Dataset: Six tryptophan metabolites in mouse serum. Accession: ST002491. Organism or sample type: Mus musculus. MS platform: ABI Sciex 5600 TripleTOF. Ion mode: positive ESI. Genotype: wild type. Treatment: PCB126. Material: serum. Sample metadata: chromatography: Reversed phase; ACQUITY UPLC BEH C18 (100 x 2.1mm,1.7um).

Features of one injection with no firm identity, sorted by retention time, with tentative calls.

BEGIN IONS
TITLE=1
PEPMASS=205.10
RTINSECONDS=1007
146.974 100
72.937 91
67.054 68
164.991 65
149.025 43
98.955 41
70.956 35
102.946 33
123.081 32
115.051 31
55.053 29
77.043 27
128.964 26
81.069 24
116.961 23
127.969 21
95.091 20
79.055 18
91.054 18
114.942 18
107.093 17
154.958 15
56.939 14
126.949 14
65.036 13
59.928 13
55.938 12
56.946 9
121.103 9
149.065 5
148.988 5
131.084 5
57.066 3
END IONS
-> Formula: undetermined. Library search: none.

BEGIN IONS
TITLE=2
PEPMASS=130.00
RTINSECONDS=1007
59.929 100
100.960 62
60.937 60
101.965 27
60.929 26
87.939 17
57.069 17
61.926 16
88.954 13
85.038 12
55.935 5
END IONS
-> Reads as inorganic or metal-containing ion. (p = 0.80)

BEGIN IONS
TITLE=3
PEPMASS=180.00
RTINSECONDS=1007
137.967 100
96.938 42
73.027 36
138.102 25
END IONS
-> Reads as inorganic or metal-containing ion. This scan alone may not settle the call. (p = 0.78)

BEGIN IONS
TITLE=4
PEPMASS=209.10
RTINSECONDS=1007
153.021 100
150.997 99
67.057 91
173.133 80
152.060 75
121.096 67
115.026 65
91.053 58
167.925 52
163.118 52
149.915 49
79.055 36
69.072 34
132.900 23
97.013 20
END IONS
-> Reads as inorganic or metal-containing ion. This scan alone may not settle the call. (p = 0.78) The spectrum may be mixed.

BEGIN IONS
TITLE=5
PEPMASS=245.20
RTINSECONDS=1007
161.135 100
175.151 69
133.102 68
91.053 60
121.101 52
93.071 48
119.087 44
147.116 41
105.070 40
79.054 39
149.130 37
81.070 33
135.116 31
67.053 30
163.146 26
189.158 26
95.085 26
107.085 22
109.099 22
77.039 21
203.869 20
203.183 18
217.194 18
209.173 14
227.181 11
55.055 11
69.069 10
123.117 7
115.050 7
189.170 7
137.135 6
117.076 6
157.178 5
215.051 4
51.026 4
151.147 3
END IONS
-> Reads as inorganic or metal-containing ion. This scan alone may not settle the call. (p = 0.78) The spectrum may be mixed.

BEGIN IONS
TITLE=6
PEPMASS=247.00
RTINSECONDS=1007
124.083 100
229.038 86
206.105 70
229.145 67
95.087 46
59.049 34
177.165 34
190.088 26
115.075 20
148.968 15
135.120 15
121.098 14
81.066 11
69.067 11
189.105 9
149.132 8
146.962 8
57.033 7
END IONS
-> Reads as inorganic or metal-containing ion. This scan alone may not settle the call. (p = 0.78)

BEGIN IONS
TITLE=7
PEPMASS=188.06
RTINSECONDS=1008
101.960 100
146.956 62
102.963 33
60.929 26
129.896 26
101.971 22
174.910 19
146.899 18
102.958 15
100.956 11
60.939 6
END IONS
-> Reads as inorganic or metal-containing ion. (p = 0.80)

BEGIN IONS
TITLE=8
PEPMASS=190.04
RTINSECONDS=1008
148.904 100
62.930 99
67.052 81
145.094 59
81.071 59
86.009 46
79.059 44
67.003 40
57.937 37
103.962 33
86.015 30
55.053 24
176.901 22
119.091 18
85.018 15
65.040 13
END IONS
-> Reads as inorganic or metal-containing ion. This scan alone may not settle the call. (p = 0.78)

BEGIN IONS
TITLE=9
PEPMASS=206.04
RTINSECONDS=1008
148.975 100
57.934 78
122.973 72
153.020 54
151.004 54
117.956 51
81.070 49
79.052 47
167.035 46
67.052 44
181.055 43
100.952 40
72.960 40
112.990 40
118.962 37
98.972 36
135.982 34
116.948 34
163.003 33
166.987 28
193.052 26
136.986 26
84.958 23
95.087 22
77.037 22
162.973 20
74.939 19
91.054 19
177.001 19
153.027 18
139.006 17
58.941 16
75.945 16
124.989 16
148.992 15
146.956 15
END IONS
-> Formula: undetermined. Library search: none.

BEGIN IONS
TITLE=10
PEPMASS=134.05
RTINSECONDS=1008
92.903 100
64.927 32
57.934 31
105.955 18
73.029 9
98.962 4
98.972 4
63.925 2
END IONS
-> Reads as inorganic or metal-containing ion. (p = 0.80)

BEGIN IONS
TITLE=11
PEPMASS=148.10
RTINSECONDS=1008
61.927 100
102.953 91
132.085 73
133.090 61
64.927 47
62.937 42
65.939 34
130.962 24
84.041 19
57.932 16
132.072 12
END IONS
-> Reads as inorganic or metal-containing ion. This scan alone may not settle the call. (p = 0.78)

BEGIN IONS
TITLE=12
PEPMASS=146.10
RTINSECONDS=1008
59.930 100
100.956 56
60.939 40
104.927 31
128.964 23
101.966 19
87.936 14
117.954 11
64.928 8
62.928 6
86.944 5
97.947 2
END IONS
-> Reads as inorganic or metal-containing ion. (p = 0.80)

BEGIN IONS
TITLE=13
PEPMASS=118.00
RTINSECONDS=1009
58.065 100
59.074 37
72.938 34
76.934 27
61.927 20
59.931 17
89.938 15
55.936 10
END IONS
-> Reads as inorganic or metal-containing ion. This scan alone may not settle the call. (p = 0.78)

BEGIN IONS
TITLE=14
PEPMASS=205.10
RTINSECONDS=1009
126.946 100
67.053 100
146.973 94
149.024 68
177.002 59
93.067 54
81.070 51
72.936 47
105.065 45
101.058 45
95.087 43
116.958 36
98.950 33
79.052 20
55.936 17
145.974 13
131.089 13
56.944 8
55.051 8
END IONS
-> Formula: undetermined. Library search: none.

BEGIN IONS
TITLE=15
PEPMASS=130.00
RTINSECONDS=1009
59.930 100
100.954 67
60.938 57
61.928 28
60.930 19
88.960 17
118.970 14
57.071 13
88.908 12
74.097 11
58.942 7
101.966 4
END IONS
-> Reads as inorganic or metal-containing ion. (p = 0.80)
